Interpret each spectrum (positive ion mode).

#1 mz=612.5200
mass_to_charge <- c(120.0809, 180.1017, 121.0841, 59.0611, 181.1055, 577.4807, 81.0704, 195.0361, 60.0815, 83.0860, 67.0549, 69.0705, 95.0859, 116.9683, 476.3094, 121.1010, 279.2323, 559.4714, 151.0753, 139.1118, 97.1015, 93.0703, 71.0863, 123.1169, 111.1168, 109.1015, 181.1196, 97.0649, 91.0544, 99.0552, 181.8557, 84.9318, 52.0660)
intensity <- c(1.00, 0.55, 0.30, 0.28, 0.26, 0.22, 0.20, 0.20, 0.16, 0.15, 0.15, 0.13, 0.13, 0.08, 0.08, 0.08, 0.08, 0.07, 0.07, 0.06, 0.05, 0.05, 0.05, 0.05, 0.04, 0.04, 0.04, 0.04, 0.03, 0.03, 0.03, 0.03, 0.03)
annotation <- c(NA, "C10H14NO2+", NA, NA, NA, NA, "C6H9+", NA, NA, "C6H11+", "C5H7+", "C5H9+", "C7H11+", NA, NA, "C9H13+", "C18H31O2+", NA, "C9H11O2+", "C9H15O+", "C7H13+", "C7H9+", "C5H11+", "C9H15+", "C8H15+", NA, NA, NA, NA, NA, NA, NA, NA)
Call: Tentative composition C36H70NO6+. This scan alone may not settle the call. Estimated probability 0.73. Retention time: 424 s.

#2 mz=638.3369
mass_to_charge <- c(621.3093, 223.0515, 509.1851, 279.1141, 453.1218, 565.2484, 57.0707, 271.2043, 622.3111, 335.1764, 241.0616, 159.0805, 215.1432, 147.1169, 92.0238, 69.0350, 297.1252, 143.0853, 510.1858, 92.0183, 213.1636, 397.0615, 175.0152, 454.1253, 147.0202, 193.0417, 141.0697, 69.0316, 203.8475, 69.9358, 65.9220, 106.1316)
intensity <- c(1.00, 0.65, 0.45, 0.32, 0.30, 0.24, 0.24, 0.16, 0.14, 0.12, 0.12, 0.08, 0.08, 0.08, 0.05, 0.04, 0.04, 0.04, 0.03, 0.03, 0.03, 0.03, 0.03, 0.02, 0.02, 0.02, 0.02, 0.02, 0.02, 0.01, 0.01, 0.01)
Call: The ion is C33H54NO7P2+. Retention time: 424 s.

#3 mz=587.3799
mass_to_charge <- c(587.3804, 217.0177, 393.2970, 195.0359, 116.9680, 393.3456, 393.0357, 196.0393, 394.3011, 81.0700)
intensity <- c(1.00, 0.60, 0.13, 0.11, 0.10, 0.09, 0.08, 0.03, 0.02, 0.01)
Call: The ion is C35H52N2NaO4+. Another ion of the same compound would help confirm this. Retention time: 425 s.

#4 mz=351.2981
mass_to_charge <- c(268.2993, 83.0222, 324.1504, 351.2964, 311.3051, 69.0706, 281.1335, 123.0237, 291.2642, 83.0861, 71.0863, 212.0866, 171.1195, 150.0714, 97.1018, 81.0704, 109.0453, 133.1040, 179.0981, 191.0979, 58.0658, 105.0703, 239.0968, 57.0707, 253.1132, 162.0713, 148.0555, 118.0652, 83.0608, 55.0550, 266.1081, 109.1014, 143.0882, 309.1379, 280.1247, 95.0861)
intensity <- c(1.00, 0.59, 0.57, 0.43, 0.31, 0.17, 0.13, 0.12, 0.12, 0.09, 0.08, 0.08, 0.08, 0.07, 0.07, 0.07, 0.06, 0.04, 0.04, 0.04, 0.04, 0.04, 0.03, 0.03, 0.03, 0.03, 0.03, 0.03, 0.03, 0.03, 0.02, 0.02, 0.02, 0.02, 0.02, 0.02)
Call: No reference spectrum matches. No confident formula. Fragments with one fitting formula: 97.1018 C7H13+, 83.0861 C6H11+, 81.0704 C6H9+, 69.0706 C5H9+. Retention time: 428 s.

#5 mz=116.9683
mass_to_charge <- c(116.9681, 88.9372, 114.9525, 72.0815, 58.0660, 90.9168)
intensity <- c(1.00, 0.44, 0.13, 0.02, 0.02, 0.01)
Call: Reads as inorganic or metal-containing ion. Estimated probability 0.80. Retention time: 429 s.

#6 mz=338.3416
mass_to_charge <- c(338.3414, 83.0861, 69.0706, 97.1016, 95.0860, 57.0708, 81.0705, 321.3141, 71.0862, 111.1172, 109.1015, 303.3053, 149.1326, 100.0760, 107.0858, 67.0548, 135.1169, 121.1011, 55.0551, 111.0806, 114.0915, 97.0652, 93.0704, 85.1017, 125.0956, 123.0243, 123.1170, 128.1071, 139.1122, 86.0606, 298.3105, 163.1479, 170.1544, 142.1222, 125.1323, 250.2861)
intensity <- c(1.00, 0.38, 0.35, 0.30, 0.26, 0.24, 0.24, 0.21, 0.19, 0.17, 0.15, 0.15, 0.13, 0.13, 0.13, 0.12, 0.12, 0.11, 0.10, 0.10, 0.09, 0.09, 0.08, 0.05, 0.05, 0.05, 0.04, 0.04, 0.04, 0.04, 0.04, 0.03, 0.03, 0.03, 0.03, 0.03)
annotation <- c("precursor", "C6H11+", "C5H9+", "C7H13+", "C7H11+", "C4H9+", "C6H9+", NA, "C5H11+", "C8H15+", "C8H13+", "C22H39+", "C11H17+", "C5H10NO+", "C8H11+", "C5H7+", "C10H15+", "C9H13+", "C4H7+", "C7H11O+", "C6H12NO+", "C6H9O+", "C7H9+", "C6H13+", "C8H13O+", NA, "C9H15+", "C7H14NO+", "C9H15O+", "C4H8NO+", "C19H40NO+", "C12H19+", "C10H20NO+", "C8H16NO+", "C9H17+", NA)
Call: C22H44NO+; most likely C22H43NO as [M+H]+. No structure assigned. Class: Fatty Acyls. Estimated probability 0.93. Retention time: 430 s.

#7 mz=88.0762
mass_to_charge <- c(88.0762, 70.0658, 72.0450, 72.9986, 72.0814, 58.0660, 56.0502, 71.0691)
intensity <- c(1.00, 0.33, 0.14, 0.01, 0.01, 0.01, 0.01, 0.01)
annotation <- c("precursor", "C4H8N+", "C3H6NO+", NA, NA, NA, NA, NA)
Call: C4H10NO+; most likely C4H9NO as [M+H]+. No structure assigned. Estimated probability 0.83. Retention time: 430 s.

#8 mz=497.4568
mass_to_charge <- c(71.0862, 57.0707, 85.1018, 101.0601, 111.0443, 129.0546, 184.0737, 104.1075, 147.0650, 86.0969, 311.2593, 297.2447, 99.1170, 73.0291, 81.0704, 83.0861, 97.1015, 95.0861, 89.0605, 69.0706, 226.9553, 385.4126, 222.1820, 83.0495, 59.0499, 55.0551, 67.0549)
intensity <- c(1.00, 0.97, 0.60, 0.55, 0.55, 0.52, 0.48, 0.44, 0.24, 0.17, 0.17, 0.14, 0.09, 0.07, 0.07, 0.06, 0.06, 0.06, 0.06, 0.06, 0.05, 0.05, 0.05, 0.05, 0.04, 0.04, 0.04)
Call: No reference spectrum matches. No confident formula. Fragments with one fitting formula: 129.0546 C6H9O3+, 111.0443 C6H7O2+, 104.1075 C5H14NO+, 101.0601 C5H9O2+, 99.1170 C7H15+, 97.1015 C7H13+, 95.0861 C7H11+, 86.0969 C5H12N+, 85.1018 C6H13+, 83.0861 C6H11+, 81.0704 C6H9+, 73.0291 C3H5O2+, 71.0862 C5H11+, 69.0706 C5H9+. Retention time: 430 s.

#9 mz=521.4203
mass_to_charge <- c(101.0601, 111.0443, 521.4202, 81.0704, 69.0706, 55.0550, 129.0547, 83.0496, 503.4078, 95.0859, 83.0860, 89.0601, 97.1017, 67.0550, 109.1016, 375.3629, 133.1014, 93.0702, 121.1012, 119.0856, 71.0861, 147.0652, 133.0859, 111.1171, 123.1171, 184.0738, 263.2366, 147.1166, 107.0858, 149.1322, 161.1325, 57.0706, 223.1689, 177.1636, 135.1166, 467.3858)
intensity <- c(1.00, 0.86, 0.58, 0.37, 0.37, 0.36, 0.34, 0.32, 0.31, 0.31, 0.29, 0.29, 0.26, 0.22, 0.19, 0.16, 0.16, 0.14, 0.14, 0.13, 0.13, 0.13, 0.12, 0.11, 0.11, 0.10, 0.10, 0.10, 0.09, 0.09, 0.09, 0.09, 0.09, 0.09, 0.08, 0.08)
annotation <- c("C5H9O2+", "C6H7O2+", "precursor", "C6H9+", "C5H9+", "C4H7+", "C6H9O3+", "C5H7O+", NA, "C7H11+", "C6H11+", NA, "C7H13+", "C5H7+", "C8H13+", "C26H47O+", "C10H13+", "C7H9+", "C9H13+", "C9H11+", "C5H11+", "C6H11O4+", NA, "C8H15+", "C9H15+", "C9H12O4+•", "C18H31O+", "C11H15+", "C8H11+", "C11H17+", "C12H17+", "C4H9+", "C14H23O2+", "C13H21+", "C10H15+", NA)
Call: Tentative composition C32H57O5+. Another ion of the same compound would help confirm this. Estimated probability 0.63. Retention time: 432 s.

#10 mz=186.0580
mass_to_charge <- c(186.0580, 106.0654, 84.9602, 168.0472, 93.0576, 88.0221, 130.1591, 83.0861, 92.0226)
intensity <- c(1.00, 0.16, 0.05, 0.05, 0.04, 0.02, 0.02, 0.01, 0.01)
annotation <- c("precursor", "C7H8N+", NA, "C8H10NOS+", "C6H7N+•", "C3H6NS+", NA, NA, NA)
Call: Tentative composition C8H12NO2S+. Estimated probability 0.62. Retention time: 433 s.

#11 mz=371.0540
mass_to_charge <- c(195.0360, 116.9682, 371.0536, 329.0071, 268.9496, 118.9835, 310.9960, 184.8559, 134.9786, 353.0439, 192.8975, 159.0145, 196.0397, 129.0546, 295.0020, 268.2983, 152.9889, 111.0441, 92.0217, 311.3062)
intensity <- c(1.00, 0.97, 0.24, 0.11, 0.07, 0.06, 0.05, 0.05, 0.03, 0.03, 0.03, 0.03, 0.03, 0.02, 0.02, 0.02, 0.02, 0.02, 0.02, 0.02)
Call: Reads as metal adduct ion. Estimated probability 0.78. Retention time: 433 s.

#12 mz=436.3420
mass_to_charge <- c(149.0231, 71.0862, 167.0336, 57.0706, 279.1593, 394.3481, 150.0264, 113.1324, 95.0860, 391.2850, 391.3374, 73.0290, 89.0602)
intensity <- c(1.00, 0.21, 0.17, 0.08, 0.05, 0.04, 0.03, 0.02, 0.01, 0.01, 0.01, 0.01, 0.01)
annotation <- c("C8H5O3+", "C5H11+", "C8H7O4+", "C4H9+", "C16H23O4+", NA, NA, NA, NA, NA, NA, NA, NA)
Call: C26H46NO4+; most likely C26H42O4 as [M+NH4]+. No structure assigned. Class: Benzene and substituted derivatives. Estimated probability 0.92. Retention time: 434 s.
Candidates for C26H42O4 [M+NH4]+, with the chance of each: Dinonyl phthalate, CCCCCCCCCOC(=O)c1ccccc1C(=O)OCCCCCCCCC (11%) | Octyl decyl phthalate, CCCCCCCCCCOC(=O)c1ccccc1C(=O)OCCCCCCCC (5%) | 1-O-heptyl 2-O-undecyl benzene-1,2-dicarboxylate, CCCCCCCCCCCOC(=O)c1ccccc1C(=O)OCCCCCCC (4%) | bis(2-ethylheptyl) benzene-1,2-dicarboxylate, CCCCCC(CC)COC(=O)c1ccccc1C(=O)OCC(CC)CCCCC (3%) | something else (77%)

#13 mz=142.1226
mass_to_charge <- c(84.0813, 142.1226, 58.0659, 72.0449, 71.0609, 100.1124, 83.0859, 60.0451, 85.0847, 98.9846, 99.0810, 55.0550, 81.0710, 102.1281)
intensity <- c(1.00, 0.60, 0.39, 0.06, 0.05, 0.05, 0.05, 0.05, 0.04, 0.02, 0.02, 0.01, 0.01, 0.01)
annotation <- c("C5H10N+", "precursor", "C3H8N+", "C3H6NO+", NA, "C6H14N+", "C6H11+", "C2H6NO+", NA, NA, NA, NA, NA, NA)
Call: C8H16NO+; most likely C8H15NO as [M+H]+. No structure assigned. Estimated probability 0.72. Retention time: 434 s.

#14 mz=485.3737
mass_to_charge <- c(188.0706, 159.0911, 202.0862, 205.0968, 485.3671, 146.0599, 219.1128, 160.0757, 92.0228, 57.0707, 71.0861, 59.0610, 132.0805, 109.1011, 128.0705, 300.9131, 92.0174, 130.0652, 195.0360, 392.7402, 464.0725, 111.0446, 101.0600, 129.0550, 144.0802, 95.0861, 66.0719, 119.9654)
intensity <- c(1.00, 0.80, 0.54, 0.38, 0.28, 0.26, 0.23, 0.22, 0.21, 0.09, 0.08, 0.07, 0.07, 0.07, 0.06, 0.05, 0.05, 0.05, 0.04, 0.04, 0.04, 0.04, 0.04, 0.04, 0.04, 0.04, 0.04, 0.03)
annotation <- c("C11H10NO2+", "C10H11N2+", "C12H12NO2+", "C11H13N2O2+", NA, "C9H8NO+", "C12H15N2O2+", "C10H10NO+", NA, "C4H9+", "C5H11+", "C2H7N2+", "C9H10N+", "C8H13+", "C6H10NO2+", NA, NA, "C9H8N+", NA, NA, NA, "C6H7O2+", NA, NA, NA, NA, NA, NA)
Call: [M+H]+ of C30H48N2O3; a weak lead is 3-(1H-indol-3-yl)-2-(nonadecanoylamino)propanoic acid, CCCCCCCCCCCCCCCCCCC(=O)NC(Cc1c[nH]c2ccccc12)C(=O)O or something close to it. The candidate was generated in silico. Estimated probability 0.76. Retention time: 437 s.
Candidates for C30H48N2O3 [M+H]+, with the chance of each: 3-(1H-indol-3-yl)-2-(nonadecanoylamino)propanoic acid, CCCCCCCCCCCCCCCCCCC(=O)NC(Cc1c[nH]c2ccccc12)C(=O)O (in silico) (76%) | something else (24%)

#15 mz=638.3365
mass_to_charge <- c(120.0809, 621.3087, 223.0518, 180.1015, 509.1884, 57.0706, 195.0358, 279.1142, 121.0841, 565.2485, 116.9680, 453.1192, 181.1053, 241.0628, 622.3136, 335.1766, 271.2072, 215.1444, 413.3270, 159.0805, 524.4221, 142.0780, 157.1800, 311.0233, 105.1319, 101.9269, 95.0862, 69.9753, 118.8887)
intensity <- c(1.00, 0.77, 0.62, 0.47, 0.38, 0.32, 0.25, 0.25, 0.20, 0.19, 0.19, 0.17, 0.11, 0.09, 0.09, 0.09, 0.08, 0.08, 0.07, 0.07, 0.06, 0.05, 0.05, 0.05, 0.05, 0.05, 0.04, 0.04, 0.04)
annotation <- c(NA, NA, "C11H12O3P+", "C10H14NO2+", NA, "C4H9+", NA, "C15H20O3P+", NA, "C29H43O7P2+", NA, NA, NA, "C11H14O4P+", NA, "C12H33O6P2+", "C19H27O+", "C15H19O+", NA, "C11H11O+", NA, NA, NA, "C13H13O5P2+", NA, NA, "C7H11+", NA, NA)
Call: Tentative composition C33H54NO7P2+. This scan alone may not settle the call. Estimated probability 0.88. Retention time: 438 s.

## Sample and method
Organism: Homo sapiens
Mass spectrometer: Q-Exactive MS
Study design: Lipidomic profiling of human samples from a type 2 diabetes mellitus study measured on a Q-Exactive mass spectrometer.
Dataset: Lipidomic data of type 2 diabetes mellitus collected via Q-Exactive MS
